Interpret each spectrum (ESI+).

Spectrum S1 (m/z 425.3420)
67.054=8 [C5H7+] / 69.070=16 [C5H9+] / 81.070=21 [C6H9+] / 95.086=15 [C7H11+] / 107.086=6 [C8H11+] / 109.102=14 [C8H13+] / 137.096=6 [C9H13O+] / 149.096=6 [C10H13O+] / 165.091=100 [C10H13O2+] / 425.339=11 [C29H45O2+ (precursor)]
-> [M+H]+ of C29H44O2; a weak lead is alpha-Tocotrienol, CC(C)=CCCC(C)=CCCC(C)=CCCC1(C)CCc2c(C)c(O)c(C)c(C)c2O1 or something close to it. Class: Prenol lipids. (p = 0.52). Elutes at 8.7 min.
Structure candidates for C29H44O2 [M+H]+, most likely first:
0.39 alpha-Tocotrienol, CC(C)=CCCC(C)=CCCC(C)=CCCC1(C)CCc2c(C)c(O)c(C)c(C)c2O1
0.03 C=CC(=C(C)CCC=C(C)CCCC(C)C)C1(C)CCc2c(C)c(O)c(C)c(C)c2O1
0.58 none of these

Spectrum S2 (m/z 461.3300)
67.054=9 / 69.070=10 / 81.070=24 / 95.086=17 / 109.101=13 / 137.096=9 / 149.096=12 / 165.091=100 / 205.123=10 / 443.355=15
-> Tentative formulas, best first: C25H49O5S+, score 0.41. Low-mass fragments fit 165.091 C10H13O2+, 149.096 C10H13O+, 137.096 C9H13O+, 109.101 C8H13+, 95.086 C7H11+, 81.070 C6H9+, 69.070 C5H9+, 67.054 C5H7+. Elutes at 8.7 min.

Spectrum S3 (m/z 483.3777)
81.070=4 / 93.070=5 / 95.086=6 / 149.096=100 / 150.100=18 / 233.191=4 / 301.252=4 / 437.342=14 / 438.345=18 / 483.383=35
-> Tentative formulas, best first: C27H51N2O5+, score 0.16. Low-mass fragments fit 149.096 C10H13O+, 95.086 C7H11+, 93.070 C7H9+. Elutes at 8.9 min.

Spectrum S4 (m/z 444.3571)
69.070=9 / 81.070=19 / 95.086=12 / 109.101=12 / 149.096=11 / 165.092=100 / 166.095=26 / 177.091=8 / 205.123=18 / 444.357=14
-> Tentative composition C29H47O3+. Class: Prenol lipids. The selected precursor is its M+1 isotope peak. (p = 0.90). Elutes at 9.0 min.

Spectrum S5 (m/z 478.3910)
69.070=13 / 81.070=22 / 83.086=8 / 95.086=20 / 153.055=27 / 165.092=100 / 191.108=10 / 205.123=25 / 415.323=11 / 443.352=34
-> Tentative formulas, best first: C29H52NO4+, score 0.31. Precursor loses H2O + NH3 to 443.352. Low-mass fragments fit 165.092 C10H13O2+, 153.055 C8H9O3+, 95.086 C7H11+, 83.086 C6H11+, 81.070 C6H9+, 69.070 C5H9+. Elutes at 9.0 min.

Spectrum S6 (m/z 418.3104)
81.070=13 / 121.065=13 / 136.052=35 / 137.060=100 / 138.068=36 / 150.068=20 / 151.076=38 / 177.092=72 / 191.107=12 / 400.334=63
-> Low-mass fragments fit 151.076 C9H11O2+, 137.060 C8H9O2+, 121.065 C8H9O+, 81.070 C6H9+. Elutes at 9.0 min.

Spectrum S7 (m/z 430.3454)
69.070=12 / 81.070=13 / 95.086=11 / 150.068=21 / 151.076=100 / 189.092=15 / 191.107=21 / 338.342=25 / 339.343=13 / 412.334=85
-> Tentative formulas, best first: C24H49NO3P+, score 0.11. Precursor loses H2O to 412.334. Low-mass fragments fit 151.076 C9H11O2+, 95.086 C7H11+, 81.070 C6H9+, 69.070 C5H9+. Elutes at 9.1 min.

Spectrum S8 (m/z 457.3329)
69.070=14 [C5H9+] / 81.070=34 [C6H9+] / 93.070=16 [C7H9+] / 95.086=27 [C7H11+] / 107.086=17 [C8H11+] / 109.102=17 [C8H13+] / 165.092=100 [C10H13O2+] / 203.108=23 / 205.123=15 [C13H17O2+] / 439.318=41
-> [M+H]+ of C29H44O4; a weak lead is CC(=CCCC(C)=CCCC1(C)CCc2c(C)c(O)c(C)c(C)c2O1)CCC=C(CO)CO or something close to it. (p = 0.51). Elutes at 9.1 min.
Structure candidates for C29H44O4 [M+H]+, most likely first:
0.15 CC(=CCCC(C)=CCCC1(C)CCc2c(C)c(O)c(C)c(C)c2O1)CCC=C(CO)CO
0.05 CC(=CCCC1(C)CCc2c(C)c(O)c(C)c(C)c2O1)CCC=C(C)CCCC(C)C(=O)O (in silico)
0.80 none of these

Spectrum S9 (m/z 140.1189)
57.045=8 [C2H5N2+ (C5H9N lost)] / 58.029=19 / 58.066=30 [C3H8N+ (C4H6N2 lost)] / 71.061=10 [C3H7N2+ (C4H7N lost)] / 83.061=10 [C4H7N2+ (C3H7N lost)] / 97.076=9 [C5H9N2+ (C2H5N lost)] / 98.072=100 [C4H8N3+ (C3H6 lost)] / 99.056=18 / 122.072=38 / 140.118=14 [C7H14N3+ (precursor)]
-> C7H14N3+; most likely C7H13N3 as [M+H]+. No structure assigned. (p = 0.88). Elutes at 9.1 min.

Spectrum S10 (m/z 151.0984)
67.055=22 [C5H7+ (C2H4N4 lost)] / 69.045=11 [C3H5N2+ (C4H6N2 lost)] / 89.060=10 / 95.086=33 / 105.070=10 / 110.072=34 [C5H8N3+ (C2H3N lost)] / 111.079=82 / 123.081=51 / 124.088=12 [C6H10N3+ (HCN lost)] / 151.098=100 [C7H11N4+ (precursor)]
-> Ion formula C7H11N4+; adduct and structure open. A better scan would help confirm this. (p = 0.90). Elutes at 9.2 min.

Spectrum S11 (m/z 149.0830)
67.029=100 [C3H3N2+ (C4H6N2 lost)] / 81.045=3 / 107.061=2 / 108.056=4 [C5H6N3+ (C2H3N lost)] / 108.069=15 / 109.077=4 / 122.072=8 [C6H8N3+ (HCN lost)] / 149.083=12 [C7H9N4+ (precursor)]
-> C7H9N4+; most likely C7H8N4 as [M+H]+. No structure assigned. (p = 0.88). Elutes at 9.4 min.
Structure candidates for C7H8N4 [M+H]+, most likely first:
0.15 (2,6-dimethylpyrimidin-4-yl)cyanamide, Cc1cc(NC#N)nc(C)n1
0.10 5,7-dimethyl-[1,2,4]triazolo[1,5-a]pyrimidine, Cc1cc(C)n2ncnc2n1
0.05 5,7-dimethyl-[1,2,4]triazolo[4,3-c]pyrimidine, Cc1cc2nncn2c(C)n1
0.03 5,7-Dimethyl-[1,2,4]triazolo[4,3-a]pyrimidine, Cc1cc(C)n2cnnc2n1
0.67 none of these

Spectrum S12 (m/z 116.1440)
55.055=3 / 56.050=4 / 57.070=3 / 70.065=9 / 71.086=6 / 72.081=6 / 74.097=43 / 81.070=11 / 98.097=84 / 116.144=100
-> C7H18N+; most likely C7H17N as [M+H]+. No structure assigned. Elutes at 9.8 min.

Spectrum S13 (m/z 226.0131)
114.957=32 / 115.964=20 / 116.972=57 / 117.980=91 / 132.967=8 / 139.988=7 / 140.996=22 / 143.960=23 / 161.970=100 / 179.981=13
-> Likely inorganic or metal-containing ion. (p = 0.80). Elutes at 9.9 min.

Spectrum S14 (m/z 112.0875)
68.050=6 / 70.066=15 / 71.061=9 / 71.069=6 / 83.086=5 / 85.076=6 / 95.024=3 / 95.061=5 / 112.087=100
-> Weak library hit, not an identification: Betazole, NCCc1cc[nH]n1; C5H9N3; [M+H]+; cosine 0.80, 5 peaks. Precursor loses NH3 to 95.061, HCN to 85.076. Low-mass fragments fit 95.061 C5H7N2+, 85.076 C4H9N2+, 83.086 C6H11+, 71.061 C3H7N2+, 70.066 C4H8N+, 68.050 C4H6N+. Often a marker: 70.066 (proline immonium); isomers are possible. Elutes at 10.0 min.

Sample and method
Organism: Mus musculus
Acquired on: Q Exactive
Study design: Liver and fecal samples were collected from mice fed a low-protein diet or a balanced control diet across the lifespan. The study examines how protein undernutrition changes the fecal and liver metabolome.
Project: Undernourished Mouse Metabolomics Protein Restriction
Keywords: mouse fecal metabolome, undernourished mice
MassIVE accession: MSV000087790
